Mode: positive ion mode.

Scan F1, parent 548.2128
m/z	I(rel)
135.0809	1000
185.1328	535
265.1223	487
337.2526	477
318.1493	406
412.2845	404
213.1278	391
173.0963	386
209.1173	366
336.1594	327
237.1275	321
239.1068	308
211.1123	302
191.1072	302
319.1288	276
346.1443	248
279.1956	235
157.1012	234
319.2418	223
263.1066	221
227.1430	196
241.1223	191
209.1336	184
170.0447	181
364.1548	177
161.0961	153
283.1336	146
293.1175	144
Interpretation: C27H34NO11+; most likely C27H33NO11 as [M+H]+. No structure assigned. Estimated probability 0.78. It comes off at 8.3 min.
Assigned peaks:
135.0809: C9H11O+
157.1012: C12H13+
161.0961: C11H13O+
170.0447: C7H8NO4+
173.0963: C12H13O+
185.1328: C14H17+
191.1072: C12H15O2+
209.1173: C12H17O3+
209.1336: C16H17+
211.1123: C15H15O+
213.1278: C15H17O+
227.1430: C16H19O+
237.1275: C17H17O+
239.1068: C16H15O2+
241.1223: C16H17O2+
263.1066: C18H15O2+
265.1223: C18H17O2+
279.1956: C17H27O3+
283.1336: C18H19O3+
293.1175: C19H17O3+
318.1493: C21H20NO2+
319.1288: C13H21NO8+•
319.2418: C24H31+
336.1594: C21H22NO3+
364.1548: C22H22NO4+

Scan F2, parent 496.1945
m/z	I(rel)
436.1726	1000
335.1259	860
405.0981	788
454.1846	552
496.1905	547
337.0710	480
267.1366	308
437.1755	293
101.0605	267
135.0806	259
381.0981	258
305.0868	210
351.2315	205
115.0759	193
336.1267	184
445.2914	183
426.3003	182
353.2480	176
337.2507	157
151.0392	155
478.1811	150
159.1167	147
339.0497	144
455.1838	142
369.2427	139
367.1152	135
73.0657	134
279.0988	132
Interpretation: Mass differences fit C2H2O to 454.1846. Low-mass fragments fit 115.0759 C6H11O2+, 101.0605 C5H9O2+, 73.0657 C4H9O+. It comes off at 8.4 min.

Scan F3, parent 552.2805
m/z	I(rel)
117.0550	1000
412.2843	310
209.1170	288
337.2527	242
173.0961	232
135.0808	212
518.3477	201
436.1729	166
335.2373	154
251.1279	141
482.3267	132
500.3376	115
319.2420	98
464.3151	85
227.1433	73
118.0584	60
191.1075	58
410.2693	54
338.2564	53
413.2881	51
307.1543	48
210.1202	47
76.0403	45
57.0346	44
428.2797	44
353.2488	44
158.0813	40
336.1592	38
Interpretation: Formula candidates: C28H42NO10+ (76% of fragment height). If right, neutral C28H38O10, [M+NH4]+. If C28H42NO10+: peaks explained: 428.2797 C26H38NO4+, 410.2693 C26H36NO3+, 353.2488 C24H33O2+, 337.2527 C24H33O+, 335.2373 C24H31O+, 319.2420 C24H31+, 307.1543 C17H23O5+, 251.1279 C14H19O4+, 227.1433 C16H19O+, 209.1170 C12H17O3+, 191.1075 C12H15O2+, 173.0961 C12H13O+, 158.0813 C7H12NO3+, 135.0808 C9H11O+, 117.0550 C5H9O3+, 57.0346 C3H5O+. It comes off at 8.4 min.

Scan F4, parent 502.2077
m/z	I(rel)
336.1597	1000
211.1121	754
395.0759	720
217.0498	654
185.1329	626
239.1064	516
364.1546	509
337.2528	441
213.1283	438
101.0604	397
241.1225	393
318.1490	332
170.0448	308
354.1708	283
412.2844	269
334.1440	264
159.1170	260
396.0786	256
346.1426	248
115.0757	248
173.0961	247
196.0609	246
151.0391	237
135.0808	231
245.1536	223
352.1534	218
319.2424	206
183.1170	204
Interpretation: C26H32NO9+; most likely C26H31NO9 as [M+H]+. No structure assigned. Estimated probability 0.86. It comes off at 8.4 min.
Assigned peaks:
101.0604: C5H9O2+
115.0757: C6H11O2+
135.0808: C9H11O+
151.0391: C8H7O3+
159.1170: C12H15+
170.0448: C7H8NO4+
173.0961: C12H13O+
183.1170: C14H15+
185.1329: C14H17+
196.0609: C9H10NO4+
211.1121: C15H15O+
213.1283: C15H17O+
217.0498: C12H9O4+
239.1064: C16H15O2+
241.1225: C16H17O2+
245.1536: C16H21O2+
318.1490: C21H20NO2+
334.1440: C21H20NO3+
336.1597: C21H22NO3+
346.1426: C19H22O6+•
352.1534: C18H24O7+•
354.1708: C21H24NO4+
364.1546: C22H22NO4+

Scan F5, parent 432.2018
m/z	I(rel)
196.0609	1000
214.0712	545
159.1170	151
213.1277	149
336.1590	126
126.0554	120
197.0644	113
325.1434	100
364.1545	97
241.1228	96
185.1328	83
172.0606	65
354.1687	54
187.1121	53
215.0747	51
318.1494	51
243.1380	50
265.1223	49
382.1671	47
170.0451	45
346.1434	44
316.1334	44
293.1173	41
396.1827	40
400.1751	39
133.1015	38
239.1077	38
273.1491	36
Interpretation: Probably not a sample metabolite as such: calcium adduct ion, CaC17H34N3O7+. Estimated probability 0.56. It comes off at 8.3 min.

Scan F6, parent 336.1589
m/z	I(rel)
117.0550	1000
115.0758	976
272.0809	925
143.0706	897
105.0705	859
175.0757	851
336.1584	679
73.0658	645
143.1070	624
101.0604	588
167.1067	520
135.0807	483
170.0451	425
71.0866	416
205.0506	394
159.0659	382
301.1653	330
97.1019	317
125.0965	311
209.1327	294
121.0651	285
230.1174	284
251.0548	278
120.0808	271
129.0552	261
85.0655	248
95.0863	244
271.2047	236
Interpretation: Low-mass fragments fit 159.0659 C7H11O4+, 143.1070 C8H15O2+, 143.0706 C7H11O3+, 129.0552 C6H9O3+, 125.0965 C8H13O+, 121.0651 C8H9O+, 120.0808 C8H10N+, 117.0550 C5H9O3+, 115.0758 C6H11O2+, 105.0705 C8H9+, 101.0604 C5H9O2+, 97.1019 C7H13+, 95.0863 C7H11+, 85.0655 C5H9O+, 73.0658 C4H9O+. Possible markers: 120.0808 (phenylalanine immonium). It comes off at 8.3 min.

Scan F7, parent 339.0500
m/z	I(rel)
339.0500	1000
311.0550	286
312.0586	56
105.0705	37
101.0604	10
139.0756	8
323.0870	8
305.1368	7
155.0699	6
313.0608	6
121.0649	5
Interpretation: Formula candidates: C18H11O7+ (64% of fragment height). If right, neutral C18H10O7, [M+H]+. Low-mass fragments fit 105.0705 C8H9+. It comes off at 8.3 min.

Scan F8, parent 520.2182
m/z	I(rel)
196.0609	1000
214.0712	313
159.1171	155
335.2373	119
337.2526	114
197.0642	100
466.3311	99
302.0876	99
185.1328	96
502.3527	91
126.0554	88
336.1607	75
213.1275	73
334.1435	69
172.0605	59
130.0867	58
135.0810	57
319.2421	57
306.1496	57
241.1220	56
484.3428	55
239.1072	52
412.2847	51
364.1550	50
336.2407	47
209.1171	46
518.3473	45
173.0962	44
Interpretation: Best ion formula, uncertain: C26H34NO10+. Another ion of the same compound would help confirm this. Estimated probability 0.60. It comes off at 8.3 min.
Assigned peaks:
126.0554: C6H8NO2+
130.0867: C6H12NO2+
135.0810: C9H11O+
159.1171: C12H15+
172.0605: C7H10NO4+
173.0962: C12H13O+
185.1328: C14H17+
196.0609: C9H10NO4+
209.1171: C12H17O3+
213.1275: C15H17O+
214.0712: C9H12NO5+
239.1072: C16H15O2+
302.0876: C12H16NO8+
306.1496: C20H20NO2+
335.2373: C24H31O+
336.1607: C21H22NO3+

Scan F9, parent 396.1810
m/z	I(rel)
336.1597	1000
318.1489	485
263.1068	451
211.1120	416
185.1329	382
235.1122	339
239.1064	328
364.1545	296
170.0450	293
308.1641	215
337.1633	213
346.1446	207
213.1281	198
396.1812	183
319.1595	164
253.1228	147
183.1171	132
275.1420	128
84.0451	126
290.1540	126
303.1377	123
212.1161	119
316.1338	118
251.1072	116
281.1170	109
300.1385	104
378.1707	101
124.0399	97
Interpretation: C23H26NO5+; most likely C23H25NO5 as [M+H]+. No structure assigned. Estimated probability 0.80. It comes off at 8.4 min.
Assigned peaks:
84.0451: C4H6NO+
124.0399: C6H6NO2+
170.0450: C7H8NO4+
183.1171: C14H15+
185.1329: C14H17+
211.1120: C15H15O+
213.1281: C15H17O+
235.1122: C17H15O+
251.1072: C17H15O2+
253.1228: C17H17O2+
263.1068: C18H15O2+
281.1170: C18H17O3+
290.1540: C20H20NO+
300.1385: C21H18NO+ (loss of C2H8O4)
303.1377: C21H19O2+ (loss of C2H7NO3)
316.1338: C21H18NO2+ (loss of C2H8O3)
318.1489: C21H20NO2+ (loss of C2H6O3)
336.1597: C21H22NO3+ (loss of C2H4O2)
346.1446: C22H20NO3+ (loss of CH6O2)
364.1545: C22H22NO4+ (loss of CH4O)
378.1707: C23H24NO4+ (loss of H2O)
396.1812: C23H26NO5+ precursor

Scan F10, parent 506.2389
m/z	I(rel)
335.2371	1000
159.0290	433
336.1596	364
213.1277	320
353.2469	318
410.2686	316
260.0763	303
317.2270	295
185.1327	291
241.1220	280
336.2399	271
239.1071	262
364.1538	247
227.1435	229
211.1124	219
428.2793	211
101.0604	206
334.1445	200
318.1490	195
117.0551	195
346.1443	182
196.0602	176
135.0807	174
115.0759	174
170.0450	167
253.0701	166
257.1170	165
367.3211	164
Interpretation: C26H36NO9+; most likely C26H35NO9 as [M+H]+. No structure assigned. Estimated probability 0.77. It comes off at 8.3 min.
Assigned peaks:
101.0604: C5H9O2+
115.0759: C6H11O2+
117.0551: C5H9O3+
135.0807: C9H11O+
159.0290: C6H7O5+
170.0450: C7H8NO4+
185.1327: C14H17+
196.0602: C9H10NO4+
211.1124: C15H15O+
213.1277: C15H17O+
227.1435: C16H19O+
239.1071: C16H15O2+
260.0763: C10H14NO7+
317.2270: C24H29+
335.2371: C24H31O+
336.1596: C18H24O6+•
364.1538: C19H24O7+•

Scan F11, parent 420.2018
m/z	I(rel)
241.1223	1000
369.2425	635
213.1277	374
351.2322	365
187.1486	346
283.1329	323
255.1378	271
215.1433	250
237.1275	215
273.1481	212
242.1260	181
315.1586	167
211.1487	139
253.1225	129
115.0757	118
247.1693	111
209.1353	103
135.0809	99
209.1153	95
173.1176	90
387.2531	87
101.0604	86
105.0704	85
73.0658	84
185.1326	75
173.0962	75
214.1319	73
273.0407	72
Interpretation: Best ion formula, uncertain: C22H30NO7+. Estimated probability 0.80. It comes off at 8.4 min.
Assigned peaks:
73.0658: C4H9O+
101.0604: C5H9O2+
105.0704: C8H9+
115.0757: C6H11O2+
135.0809: C9H11O+
173.0962: C12H13O+
173.1176: C9H17O3+
185.1326: C14H17+
187.1486: C14H19+
211.1487: C16H19+
213.1277: C15H17O+
215.1433: C15H19O+
237.1275: C17H17O+
241.1223: C16H17O2+
247.1693: C16H23O2+
253.1225: C17H17O2+
255.1378: C17H19O2+
283.1329: C18H19O3+

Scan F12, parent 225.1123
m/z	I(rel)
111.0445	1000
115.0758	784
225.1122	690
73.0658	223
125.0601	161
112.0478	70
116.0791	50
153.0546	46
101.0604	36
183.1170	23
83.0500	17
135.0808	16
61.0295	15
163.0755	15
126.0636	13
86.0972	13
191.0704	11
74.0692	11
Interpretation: C12H17O4+; most likely C12H16O4 as [M+H]+. No structure assigned. Estimated probability 0.89. It comes off at 8.4 min.
Assigned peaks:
73.0658: C4H9O+
111.0445: C6H7O2+
115.0758: C6H11O2+
125.0601: C7H9O2+
153.0546: C8H9O3+ (loss of C4H8O)
225.1122: C12H17O4+ precursor

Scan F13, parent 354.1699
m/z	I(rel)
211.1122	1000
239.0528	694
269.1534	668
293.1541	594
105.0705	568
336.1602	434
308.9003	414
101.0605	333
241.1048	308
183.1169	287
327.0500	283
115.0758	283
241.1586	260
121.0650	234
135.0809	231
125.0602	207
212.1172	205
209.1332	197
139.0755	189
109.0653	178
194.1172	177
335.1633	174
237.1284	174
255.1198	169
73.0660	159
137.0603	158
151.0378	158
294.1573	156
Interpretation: Best ion formula, uncertain: C21H24NO4+. A better scan would help confirm this. Estimated probability 0.87. It comes off at 8.4 min.
Assigned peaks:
73.0660: C4H9O+
101.0605: C5H9O2+
105.0705: C8H9+
109.0653: C7H9O+
115.0758: C6H11O2+
121.0650: C8H9O+
125.0602: C7H9O2+
135.0809: C9H11O+
137.0603: C8H9O2+
139.0755: C8H11O2+
183.1169: C14H15+
209.1332: C16H17+
211.1122: C15H15O+
237.1284: C17H17O+
241.1586: C17H21O+
269.1534: C18H21O2+ (loss of C3H3NO2)
293.1541: C20H21O2+ (loss of CH3NO2)
336.1602: C21H22NO3+ (loss of H2O)

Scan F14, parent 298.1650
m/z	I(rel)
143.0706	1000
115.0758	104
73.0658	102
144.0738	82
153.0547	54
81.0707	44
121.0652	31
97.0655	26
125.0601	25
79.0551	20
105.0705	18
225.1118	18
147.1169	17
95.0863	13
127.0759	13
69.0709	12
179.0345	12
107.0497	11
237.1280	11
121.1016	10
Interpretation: C15H24NO5+; most likely C15H20O5 as [M+NH4]+. No structure assigned. Estimated probability 0.86. It comes off at 8.4 min.
Assigned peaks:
73.0658: C4H9O+
81.0707: C6H9+
115.0758: C6H11O2+
143.0706: C7H11O3+
153.0547: C8H9O3+

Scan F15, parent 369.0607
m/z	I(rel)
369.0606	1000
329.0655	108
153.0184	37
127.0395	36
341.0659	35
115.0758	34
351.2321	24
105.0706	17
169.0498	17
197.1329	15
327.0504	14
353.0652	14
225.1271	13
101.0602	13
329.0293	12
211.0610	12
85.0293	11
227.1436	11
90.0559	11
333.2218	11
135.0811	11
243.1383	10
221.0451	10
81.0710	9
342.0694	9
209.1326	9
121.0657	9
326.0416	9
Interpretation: Best ion formula, uncertain: C19H13O8+. It comes off at 8.4 min.

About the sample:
Species: Fusarium fujikuroi
MS platform: Q Exactive
Material: culture extract
Treatment: conditioned medium of R. solanacearum ΔrmyA mutant (no ralsolamycin)
Medium: low-nitrogen ICI medium (6 mM NH4NO3)
Project: Fusarium
